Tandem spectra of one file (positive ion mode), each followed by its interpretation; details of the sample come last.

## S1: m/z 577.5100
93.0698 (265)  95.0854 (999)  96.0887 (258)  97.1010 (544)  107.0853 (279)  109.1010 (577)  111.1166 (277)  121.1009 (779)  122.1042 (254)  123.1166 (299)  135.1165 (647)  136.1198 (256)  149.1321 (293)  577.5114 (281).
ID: Tentative formulas, best first: C37H70O2P+ (score 0.77, explains 72%). Low-mass fragments fit 149.1321 C11H17+, 135.1165 C10H15+, 123.1166 C9H15+, 121.1009 C9H13+, 111.1166 C8H15+, 109.1010 C8H13+, 107.0853 C8H11+, 97.1010 C7H13+, 95.0854 C7H11+, 93.0698 C7H9+. Eluted at 54.4 min.

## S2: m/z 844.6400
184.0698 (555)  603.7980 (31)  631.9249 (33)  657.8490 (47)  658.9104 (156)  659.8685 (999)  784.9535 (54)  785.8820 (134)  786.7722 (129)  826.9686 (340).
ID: Best ion formula, uncertain: C47H91NO9P+. Some main peaks are unassigned, so the spectrum may be mixed. Eluted at 55.5 min.

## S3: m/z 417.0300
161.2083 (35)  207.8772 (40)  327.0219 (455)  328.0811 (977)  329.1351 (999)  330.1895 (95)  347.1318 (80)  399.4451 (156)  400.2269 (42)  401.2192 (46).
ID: Likely inorganic or metal-containing ion. A better scan would help confirm this. Eluted at 56.2 min.

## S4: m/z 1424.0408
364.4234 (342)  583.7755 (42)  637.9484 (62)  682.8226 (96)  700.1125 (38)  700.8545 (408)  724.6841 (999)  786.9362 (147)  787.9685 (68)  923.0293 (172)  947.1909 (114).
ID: Best ion formula, uncertain: C80H149N2O14P2+. This ion alone may not settle the call. Some main peaks are unassigned, so the spectrum may be mixed. Eluted at 56.7 min.

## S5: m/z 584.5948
296.3302 (999)[C20H42N+]  299.3172 (199)  394.4397 (201)[C27H56N+]  408.4552 (260)[C28H58N+]  440.4449 (605)[C28H58NO2+]  454.4605 (551)[C29H60NO2+]  468.4763 (376)[C30H62NO2+]  482.4915 (281)[C31H64NO2+]  496.5071 (287)[C32H66NO2+ (C5H12O lost)]  510.5224 (337)[C33H68NO2+ (C4H10O lost)]  524.5381 (354)[C34H70NO2+ (C3H8O lost)]  538.5537 (423)[C35H72NO2+ (C2H6O lost)]  566.5934 (278)  584.5957 (937)[precursor].
ID: Best ion formula, uncertain: C37H78NO3+. Eluted at 57.9 min.

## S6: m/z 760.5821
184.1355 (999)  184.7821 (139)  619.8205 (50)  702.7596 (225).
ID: Best ion formula, uncertain: C42H83NO8P+. A better scan would help confirm this. Some main peaks are unassigned, so the spectrum may be mixed. Eluted at 58.3 min.

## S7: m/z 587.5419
93.0698 (393)[C7H9+]  95.0854 (999)[C7H11+]  97.0647 (289)[C6H9O+]  97.1011 (345)[C7H13+]  107.0854 (333)[C8H11+]  109.1010 (615)[C8H13+]  119.0854 (222)[C9H11+]  121.1009 (558)[C9H13+]  123.1166 (250)[C9H15+]  133.1009 (214)[C10H13+]  135.1165 (399)[C10H15+]  149.1320 (182)[C11H17+]  279.2676 (663)[C19H35O+]  587.5375 (383)[precursor].
ID: Best ion formula, uncertain: C39H71O3+. Eluted at 59.1 min.

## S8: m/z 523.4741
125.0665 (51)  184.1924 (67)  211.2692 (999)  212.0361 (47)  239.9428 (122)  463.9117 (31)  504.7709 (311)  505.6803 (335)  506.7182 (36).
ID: The ion is C33H63O4+. A better scan would help confirm this. Eluted at 59.1 min.

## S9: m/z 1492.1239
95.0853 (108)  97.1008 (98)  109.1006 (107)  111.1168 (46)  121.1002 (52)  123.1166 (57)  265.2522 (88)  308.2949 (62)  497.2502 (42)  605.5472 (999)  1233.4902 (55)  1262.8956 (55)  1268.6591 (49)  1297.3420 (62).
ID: Low-mass fragments fit 123.1166 C9H15+, 121.1002 C9H13+, 109.1006 C8H13+, 97.1008 C7H13+, 95.0853 C7H11+. Eluted at 59.5 min.

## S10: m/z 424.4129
95.0854 (34)  97.1009 (40)[C7H13+]  100.0755 (999)[C5H10NO+]  102.0912 (324)[C5H12NO+].
ID: Ion C27H54NO2+, likely [M+H]+ of C27H53NO2; structure open. Eluted at 60.5 min.

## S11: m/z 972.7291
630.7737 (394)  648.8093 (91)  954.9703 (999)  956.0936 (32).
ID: The ion is C54H102NO13+. A better scan would help confirm this. Some main peaks are unassigned, so the spectrum may be mixed. Eluted at 60.8 min.

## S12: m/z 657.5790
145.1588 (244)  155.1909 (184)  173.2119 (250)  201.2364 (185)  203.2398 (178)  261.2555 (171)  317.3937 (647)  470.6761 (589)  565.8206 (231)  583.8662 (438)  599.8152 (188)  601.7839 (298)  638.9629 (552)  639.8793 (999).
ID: The ion is C43H77O4+. A better scan would help confirm this. Eluted at 61.3 min.

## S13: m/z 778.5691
95.0853 (234)[C7H11+]  97.0647 (128)[C6H9O+]  109.1009 (151)[C8H13+]  120.9658 (999)  121.1008 (158)[C9H13+]  135.1165 (119)[C10H15+]  145.9972 (120)[C2H6NNaO3P+]  164.0079 (746)[C2H8NNaO4P+]  176.9920 (120)[C3H7NaO5P+]  184.0728 (376)  185.0763 (134)  279.2674 (222)[C19H35O+]  307.2987 (172)[C21H39O+]  495.2829 (123)[C25H45NaO6P+].
ID: Best ion formula, uncertain: C43H82NNaO7P+. Class: Glycerophospholipids. Eluted at 61.8 min.

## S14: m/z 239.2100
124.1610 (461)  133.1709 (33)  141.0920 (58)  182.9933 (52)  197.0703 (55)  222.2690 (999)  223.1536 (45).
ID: The ion is C14H27N2O+. A better scan would help confirm this. Some main peaks are unassigned, so the spectrum may be mixed. Eluted at 62.5 min.

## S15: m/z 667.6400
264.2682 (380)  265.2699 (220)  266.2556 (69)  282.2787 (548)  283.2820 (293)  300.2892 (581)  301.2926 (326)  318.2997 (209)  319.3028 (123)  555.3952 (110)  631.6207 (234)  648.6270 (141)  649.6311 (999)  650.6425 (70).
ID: Probably Cer 42:1;O3, C42H83NO4, as [M+H]+. The selected precursor is its M+1 isotope peak. Eluted at 63.1 min.

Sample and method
Species: Homo sapiens
Mass spectrometer: LTQ Orbitrap Velos
This injection: method: lipidomics LC-MS/MS positive mode, HSS T3 column, LTQ Orbitrap Velos; time: 12 h; treatment: icMERS-CoV infection; material: primary human airway epithelial cells
Study: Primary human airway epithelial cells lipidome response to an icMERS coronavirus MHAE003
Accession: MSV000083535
